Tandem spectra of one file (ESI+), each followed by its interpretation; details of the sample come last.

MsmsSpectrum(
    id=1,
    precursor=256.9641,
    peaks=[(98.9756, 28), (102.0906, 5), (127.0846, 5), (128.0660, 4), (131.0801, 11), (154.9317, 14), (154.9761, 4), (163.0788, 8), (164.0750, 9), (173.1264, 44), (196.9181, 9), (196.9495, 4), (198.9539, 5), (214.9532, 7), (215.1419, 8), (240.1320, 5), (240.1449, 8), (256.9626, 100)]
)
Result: Reads as inorganic or metal-containing ion. Confidence 0.80. RT = 0.2 min

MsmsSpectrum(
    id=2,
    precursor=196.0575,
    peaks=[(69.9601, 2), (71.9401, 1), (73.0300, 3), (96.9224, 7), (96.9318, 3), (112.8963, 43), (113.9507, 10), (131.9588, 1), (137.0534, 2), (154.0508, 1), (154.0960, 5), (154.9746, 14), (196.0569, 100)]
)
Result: Tentative composition C7H11NNaO4+. Another ion of the same compound would help confirm this. RT = 0.4 min

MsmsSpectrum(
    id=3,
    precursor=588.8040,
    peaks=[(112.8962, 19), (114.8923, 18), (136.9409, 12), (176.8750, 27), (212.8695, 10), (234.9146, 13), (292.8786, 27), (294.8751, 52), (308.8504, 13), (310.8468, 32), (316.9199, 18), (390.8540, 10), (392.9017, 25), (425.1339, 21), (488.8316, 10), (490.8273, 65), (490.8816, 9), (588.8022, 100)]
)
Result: Reads as inorganic or metal-containing ion. Confidence 0.80. RT = 0.4 min

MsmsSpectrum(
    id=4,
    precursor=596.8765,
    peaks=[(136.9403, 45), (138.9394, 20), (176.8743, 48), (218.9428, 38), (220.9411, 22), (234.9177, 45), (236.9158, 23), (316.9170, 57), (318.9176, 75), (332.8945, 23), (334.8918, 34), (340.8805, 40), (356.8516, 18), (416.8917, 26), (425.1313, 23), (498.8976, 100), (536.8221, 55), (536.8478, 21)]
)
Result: Reads as inorganic or metal-containing ion. Confidence 0.80. RT = 0.4 min

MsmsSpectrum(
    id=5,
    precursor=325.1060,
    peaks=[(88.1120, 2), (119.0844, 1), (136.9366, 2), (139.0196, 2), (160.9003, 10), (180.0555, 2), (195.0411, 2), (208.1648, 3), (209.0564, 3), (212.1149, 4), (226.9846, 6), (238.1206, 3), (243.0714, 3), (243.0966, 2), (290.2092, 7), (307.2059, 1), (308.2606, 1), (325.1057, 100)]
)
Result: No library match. Formula: undetermined. Fragments with one fitting formula: 88.1120 C5H14N+. RT = 0.4 min

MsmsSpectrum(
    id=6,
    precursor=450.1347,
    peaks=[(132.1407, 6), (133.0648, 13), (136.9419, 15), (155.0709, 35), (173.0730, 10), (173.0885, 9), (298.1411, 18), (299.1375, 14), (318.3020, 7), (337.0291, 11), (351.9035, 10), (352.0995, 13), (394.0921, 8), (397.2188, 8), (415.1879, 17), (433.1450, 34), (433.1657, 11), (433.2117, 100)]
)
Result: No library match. Formula: undetermined. Fragments with one fitting formula: 155.0709 C8H11O3+. RT = 0.5 min

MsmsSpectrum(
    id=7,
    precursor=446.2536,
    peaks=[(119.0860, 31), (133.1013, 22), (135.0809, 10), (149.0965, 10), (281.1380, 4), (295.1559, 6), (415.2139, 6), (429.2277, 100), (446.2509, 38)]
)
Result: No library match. Candidate ion formulas, none certain: C25H36NO6+ (89% of fragment height); C20H41NNaO6S+ (92% of fragment height); C22H40NO6S+ (95% of fragment height). The first would be C25H32O6 as [M+NH4]+. Assuming C25H36NO6+: fragments: 429.2277 C25H33O6+, 415.2139 C24H31O6+, 295.1559 C16H23O5+, 281.1380 C15H21O5+, 149.0965 C10H13O+, 135.0809 C9H11O+, 133.1013 C10H13+, 119.0860 C9H11+. Mass differences fit NH3 to 429.2277. RT = 0.8 min

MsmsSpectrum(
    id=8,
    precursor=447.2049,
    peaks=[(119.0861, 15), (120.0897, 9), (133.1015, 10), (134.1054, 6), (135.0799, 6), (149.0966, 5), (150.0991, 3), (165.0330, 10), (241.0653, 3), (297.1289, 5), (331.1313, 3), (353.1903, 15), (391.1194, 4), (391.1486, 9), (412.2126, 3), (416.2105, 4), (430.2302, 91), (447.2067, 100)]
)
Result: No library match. Formula: undetermined. Fragments with one fitting formula: 133.1015 C10H13+, 119.0861 C9H11+. RT = 0.8 min

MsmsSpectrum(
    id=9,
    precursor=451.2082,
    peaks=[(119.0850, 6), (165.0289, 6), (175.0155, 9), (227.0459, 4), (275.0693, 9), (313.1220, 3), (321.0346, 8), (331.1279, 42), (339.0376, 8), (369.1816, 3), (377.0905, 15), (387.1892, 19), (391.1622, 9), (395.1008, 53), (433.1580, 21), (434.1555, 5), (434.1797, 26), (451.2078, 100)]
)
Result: Tentative composition C25H32NaO6+. Another ion of the same compound would help confirm this. RT = 0.8 min

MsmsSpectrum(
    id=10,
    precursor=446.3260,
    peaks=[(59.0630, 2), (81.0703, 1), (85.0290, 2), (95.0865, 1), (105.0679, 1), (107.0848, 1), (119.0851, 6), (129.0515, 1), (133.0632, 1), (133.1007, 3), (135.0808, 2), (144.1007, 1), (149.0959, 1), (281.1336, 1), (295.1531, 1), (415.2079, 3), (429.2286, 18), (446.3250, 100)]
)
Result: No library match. Formula: undetermined. Fragments with one fitting formula: 119.0851 C9H11+, 85.0290 C4H5O2+. RT = 1.0 min

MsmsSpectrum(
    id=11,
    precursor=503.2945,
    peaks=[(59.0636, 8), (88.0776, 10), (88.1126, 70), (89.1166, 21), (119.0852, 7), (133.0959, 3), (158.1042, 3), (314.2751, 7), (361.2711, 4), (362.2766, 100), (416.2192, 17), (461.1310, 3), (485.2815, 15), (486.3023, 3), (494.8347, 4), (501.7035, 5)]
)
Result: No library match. Candidate ion formulas, none certain: C28H43N2O4S+ (67% of fragment height). Mass differences fit H2O to 485.2815, C2H8NO4P to 362.2766. Fragments with one fitting formula: 119.0852 C9H11+, 88.1126 C5H14N+. RT = 1.2 min

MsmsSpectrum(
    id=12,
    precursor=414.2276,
    peaks=[(88.1133, 3), (119.0861, 33, "C9H11+"), (133.0657, 23, "C9H9O+"), (135.0802, 6, "C9H11O+"), (201.1280, 3), (247.1342, 5, "C15H19O3+"), (263.1277, 23, "C15H19O4+"), (397.2008, 100, "C24H29O5+ loss of NH3"), (414.2269, 17, "C24H32NO5+ (precursor)")]
)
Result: C24H32NO5+; most likely C24H28O5 as [M+NH4]+. No structure assigned. Confidence 0.86. RT = 1.3 min

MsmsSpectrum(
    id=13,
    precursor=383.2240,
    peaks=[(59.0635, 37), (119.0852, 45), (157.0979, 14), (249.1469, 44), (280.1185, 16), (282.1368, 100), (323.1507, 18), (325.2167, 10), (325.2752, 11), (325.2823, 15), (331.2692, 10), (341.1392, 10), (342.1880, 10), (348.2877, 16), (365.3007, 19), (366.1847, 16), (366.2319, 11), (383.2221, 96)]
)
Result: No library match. Formula: undetermined. Fragments with one fitting formula: 119.0852 C9H11+. RT = 1.5 min

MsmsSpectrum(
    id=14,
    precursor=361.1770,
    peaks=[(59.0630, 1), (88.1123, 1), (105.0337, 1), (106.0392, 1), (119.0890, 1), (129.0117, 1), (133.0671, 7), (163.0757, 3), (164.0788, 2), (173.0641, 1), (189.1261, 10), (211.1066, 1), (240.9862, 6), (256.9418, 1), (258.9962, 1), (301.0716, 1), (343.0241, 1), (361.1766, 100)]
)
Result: Tentative composition C22H26NaO3+. RT = 1.5 min

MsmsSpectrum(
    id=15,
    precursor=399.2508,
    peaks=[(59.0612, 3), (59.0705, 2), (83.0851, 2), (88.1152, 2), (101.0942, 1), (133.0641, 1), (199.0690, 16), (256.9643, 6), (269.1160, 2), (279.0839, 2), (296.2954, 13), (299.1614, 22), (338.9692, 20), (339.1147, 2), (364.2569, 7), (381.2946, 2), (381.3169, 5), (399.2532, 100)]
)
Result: [M+H]+ of C18H39O7P, probably Tri(butoxyethyl)phosphate, CCCCOCCOP(=O)(OCCOCCCC)OCCOCCCC. RT = 1.6 min

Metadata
Sample metadata: run type: pooled QC
Study: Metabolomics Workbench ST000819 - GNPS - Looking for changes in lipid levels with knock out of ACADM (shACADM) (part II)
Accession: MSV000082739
